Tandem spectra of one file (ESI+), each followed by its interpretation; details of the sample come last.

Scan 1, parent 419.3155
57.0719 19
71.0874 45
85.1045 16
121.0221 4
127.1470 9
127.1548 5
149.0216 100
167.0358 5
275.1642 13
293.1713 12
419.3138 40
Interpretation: The ion is C26H43O4+. A better scan would help confirm this. Some main peaks are unassigned, so the spectrum may be mixed. Elutes at 4.6 min.

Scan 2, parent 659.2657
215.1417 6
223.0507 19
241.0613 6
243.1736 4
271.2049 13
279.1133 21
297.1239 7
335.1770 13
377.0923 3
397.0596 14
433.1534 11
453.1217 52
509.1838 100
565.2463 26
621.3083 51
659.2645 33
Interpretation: Best ion formula, uncertain: C33H50KO7P2+. Elutes at 4.6 min.
Chance of each structure for C33H50O7P2 [M+K]+: 0.21 CC(C)(C)c1ccc(OP2OCC3(CO2)COP(=O)(Oc2ccc(C(C)(C)C)cc2C(C)(C)C)OC3)c(C(C)(C)C)c1 | 0.04 CC(C)(C)c1ccc(OP2(=O)OCC3(CO2)COP(=O)(c2ccc(C(C)(C)C)cc2C(C)(C)C)OC3)c(C(C)(C)C)c1 (in silico) | 0.75 other
Peak formulas, by exact mass: 215.1417: C15H19O+ | 271.2049: C19H27O+ | 659.2645: precursor

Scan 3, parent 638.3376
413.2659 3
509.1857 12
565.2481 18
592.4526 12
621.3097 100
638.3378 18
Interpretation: Best ion formula, uncertain: C33H54NO7P2+. Elutes at 4.9 min.
Chance of each structure for C33H50O7P2 [M+NH4]+: 0.39 CC(C)(C)c1ccc(OP2OCC3(CO2)COP(=O)(Oc2ccc(C(C)(C)C)cc2C(C)(C)C)OC3)c(C(C)(C)C)c1 | 0.61 other
Peak formulas, by exact mass: 509.1857: C25H35O7P2+ | 565.2481: C29H43O7P2+ | 621.3097: C33H51O7P2+ | 638.3378: precursor

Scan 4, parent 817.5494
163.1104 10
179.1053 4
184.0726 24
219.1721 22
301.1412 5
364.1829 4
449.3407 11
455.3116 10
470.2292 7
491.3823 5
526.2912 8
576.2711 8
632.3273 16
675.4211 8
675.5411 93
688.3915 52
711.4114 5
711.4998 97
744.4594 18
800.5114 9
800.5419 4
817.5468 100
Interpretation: Best ion formula, uncertain: C48H73N4O7+. A better scan would help confirm this. Elutes at 5.1 min.
Peak formulas, by exact mass: 163.1104: C9H13N3+• | 219.1721: C13H21N3+• | 449.3407: C31H45O2+ | 455.3116: C24H43N2O6+ | 526.2912: C29H40N3O6+ | 576.2711: C32H38N3O7+ | 675.4211: C42H59O7+ | 688.3915: C40H54N3O7+ | 744.4594: C44H62N3O7+ | 817.5468: precursor

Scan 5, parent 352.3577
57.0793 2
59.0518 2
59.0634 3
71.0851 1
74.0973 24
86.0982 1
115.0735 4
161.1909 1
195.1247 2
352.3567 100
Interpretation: Best ion formula, uncertain: C23H46NO+. Elutes at 5.1 min.
Peak formulas, by exact mass: 71.0851: C5H11+ | 74.0973: C4H12N+ | 352.3567: precursor

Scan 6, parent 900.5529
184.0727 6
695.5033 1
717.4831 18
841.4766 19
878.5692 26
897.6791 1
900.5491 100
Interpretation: Best ion formula, uncertain: C52H80NNaO8P+. Elutes at 5.4 min.
Peak formulas, by exact mass: 841.4766: C49H71NaO8P+ | 900.5491: precursor

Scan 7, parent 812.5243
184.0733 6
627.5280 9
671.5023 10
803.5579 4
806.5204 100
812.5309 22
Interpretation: Best ion formula, uncertain: C47H75NO8P+. Some main peaks are unassigned, so the spectrum may be mixed. Elutes at 5.7 min.

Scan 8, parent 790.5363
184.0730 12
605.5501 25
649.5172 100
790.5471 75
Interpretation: Best ion formula, uncertain: C45H77NO8P+. Elutes at 6.3 min.

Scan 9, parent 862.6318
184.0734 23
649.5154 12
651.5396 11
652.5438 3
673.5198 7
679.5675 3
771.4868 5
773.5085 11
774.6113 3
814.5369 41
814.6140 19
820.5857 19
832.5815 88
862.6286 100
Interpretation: A weak lead: PC 42:6, C50H88NO8P, [M+H]+. Elutes at 6.8 min.
Peak formulas, by exact mass: 184.0734: C5H15NO4P+ | 820.5857: C47H83NO8P+ | 832.5815: C48H83NO8P+ | 862.6286: precursor

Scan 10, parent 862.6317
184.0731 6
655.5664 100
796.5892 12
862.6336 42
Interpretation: Best ion formula, uncertain: C50H89NO8P+. Elutes at 7.3 min.
Peak formulas, by exact mass: 184.0731: C5H15NO4P+ | 655.5664: C43H75O4+ | 796.5892: C45H83NO8P+ | 862.6336: precursor

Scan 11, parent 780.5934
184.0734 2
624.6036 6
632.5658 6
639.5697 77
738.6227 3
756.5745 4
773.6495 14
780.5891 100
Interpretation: Best ion formula, uncertain: C45H83NO7P+. A better scan would help confirm this. Elutes at 7.3 min.
Peak formulas, by exact mass: 639.5697: C43H75O3+ | 780.5891: precursor

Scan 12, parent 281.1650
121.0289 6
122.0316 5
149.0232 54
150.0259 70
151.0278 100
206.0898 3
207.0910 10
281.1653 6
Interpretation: Best ion formula, uncertain: C16H23O4+. The selected precursor is its M+2 isotope peak. Elutes at 7.5 min.

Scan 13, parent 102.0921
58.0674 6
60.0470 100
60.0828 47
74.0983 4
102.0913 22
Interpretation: Best ion formula, uncertain: C5H12NO+. Elutes at 7.8 min.

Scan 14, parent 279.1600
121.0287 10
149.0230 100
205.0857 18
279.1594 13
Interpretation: [M+H]+ of C16H22O4; a weak lead is Dibutyl phthalate, CCCCOC(=O)c1ccccc1C(=O)OCCCC or something close to it. Elutes at 7.8 min.
Chance of each structure for C16H22O4 [M+H]+: 0.30 Octyl hydrogen phthalate, CCCCCCCCOC(=O)c1ccccc1C(=O)O | 0.16 Dibutyl phthalate, CCCCOC(=O)c1ccccc1C(=O)OCCCC | 0.05 Diisobutyl phthalate, CC(C)COC(=O)c1ccccc1C(=O)OCC(C)C | 0.49 other
Peak formulas, by exact mass: 121.0287: C7H5O2+ | 149.0230: C8H5O3+ | 205.0857: C12H13O3+ | 279.1594: precursor

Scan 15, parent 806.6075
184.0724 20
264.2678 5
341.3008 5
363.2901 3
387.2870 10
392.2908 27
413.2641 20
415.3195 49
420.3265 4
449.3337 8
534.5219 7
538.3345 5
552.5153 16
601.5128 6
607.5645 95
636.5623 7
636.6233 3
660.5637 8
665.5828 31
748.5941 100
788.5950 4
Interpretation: Best ion formula, uncertain: C47H85NO7P+. Elutes at 7.8 min.
Peak formulas, by exact mass: 184.0724: C5H15NO4P+ | 264.2678: C18H34N+ | 387.2870: C25H39O3+ | 392.2908: C20H43NO4P+ | 413.2641: C19H42O7P+ | 415.3195: C27H43O3+ | 534.5219: C35H68NO2+ | 552.5153: C38H66NO+ | 607.5645: C39H75O4+

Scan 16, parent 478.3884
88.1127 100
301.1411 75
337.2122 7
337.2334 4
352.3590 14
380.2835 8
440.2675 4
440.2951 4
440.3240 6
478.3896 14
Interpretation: Best ion formula, uncertain: C29H52NO4+. A better scan would help confirm this. Elutes at 7.8 min.
Peak formulas, by exact mass: 88.1127: C5H14N+ | 352.3590: C23H46NO+ | 478.3896: precursor

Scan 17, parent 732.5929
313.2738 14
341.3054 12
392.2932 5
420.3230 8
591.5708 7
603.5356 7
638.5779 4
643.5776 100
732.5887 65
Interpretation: Ranked ion formulas (unconfirmed): C48H78NO4+, score 0.23; C41H83NO7P+, score 0.20. Elutes at 8.0 min.

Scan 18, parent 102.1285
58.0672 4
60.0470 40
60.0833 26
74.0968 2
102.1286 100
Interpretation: Best ion formula, uncertain: C6H16N+. Elutes at 8.2 min.

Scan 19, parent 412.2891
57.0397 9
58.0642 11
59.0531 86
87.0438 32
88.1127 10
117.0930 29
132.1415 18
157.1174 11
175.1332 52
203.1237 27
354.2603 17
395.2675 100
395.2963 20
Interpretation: Low-mass fragments fit 88.1127 C5H14N+, 87.0438 C4H7O2+, 58.0642 C3H8N+. Elutes at 8.9 min.

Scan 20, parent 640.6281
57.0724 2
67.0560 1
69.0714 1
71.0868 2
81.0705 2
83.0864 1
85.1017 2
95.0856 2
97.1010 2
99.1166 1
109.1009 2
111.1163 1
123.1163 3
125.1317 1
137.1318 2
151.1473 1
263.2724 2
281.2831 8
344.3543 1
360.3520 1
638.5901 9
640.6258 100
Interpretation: Low-mass fragments fit 151.1473 C11H19+, 137.1318 C10H17+, 125.1317 C9H17+, 123.1163 C9H15+, 111.1163 C8H15+, 109.1009 C8H13+, 99.1166 C7H15+, 97.1010 C7H13+, 95.0856 C7H11+, 85.1017 C6H13+, 83.0864 C6H11+, 81.0705 C6H9+. Elutes at 9.2 min.

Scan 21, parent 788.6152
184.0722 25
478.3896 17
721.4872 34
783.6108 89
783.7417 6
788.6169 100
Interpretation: Best ion formula, uncertain: C44H87NO8P+. Elutes at 9.6 min.

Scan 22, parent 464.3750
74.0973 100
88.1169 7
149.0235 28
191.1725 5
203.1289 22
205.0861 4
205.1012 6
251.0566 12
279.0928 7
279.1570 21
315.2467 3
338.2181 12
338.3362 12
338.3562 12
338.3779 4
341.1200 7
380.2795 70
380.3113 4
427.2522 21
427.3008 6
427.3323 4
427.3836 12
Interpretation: Ranked ion formulas (unconfirmed): C28H50NO4+, score 0.33. Low-mass fragments fit 74.0973 C4H12N+. Elutes at 10.1 min.

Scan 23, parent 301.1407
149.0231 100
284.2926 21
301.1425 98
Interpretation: C16H22NaO4+; most likely C16H22O4 as [M+Na]+. No structure assigned. Elutes at 13.0 min.
Chance of each structure for C16H22O4 [M+Na]+: 0.30 Dibutyl phthalate, CCCCOC(=O)c1ccccc1C(=O)OCCCC | 0.70 other
Peak formulas, by exact mass: 149.0231: C8H5O3+ | 301.1425: precursor

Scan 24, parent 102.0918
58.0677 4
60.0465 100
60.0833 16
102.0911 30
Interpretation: Best ion formula, uncertain: C5H12NO+. Some main peaks are unassigned, so the spectrum may be mixed. Elutes at 13.5 min.

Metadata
Species: Mus musculus
This injection: time: 1 year old; genotype: Abca1/Abcg1 double knockout, rod specific; material: retinal tissue
Title: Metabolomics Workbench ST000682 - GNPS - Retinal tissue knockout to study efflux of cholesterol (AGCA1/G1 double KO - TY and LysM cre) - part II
Keywords: Metabolomics Workbench, ST000682, MS analysis
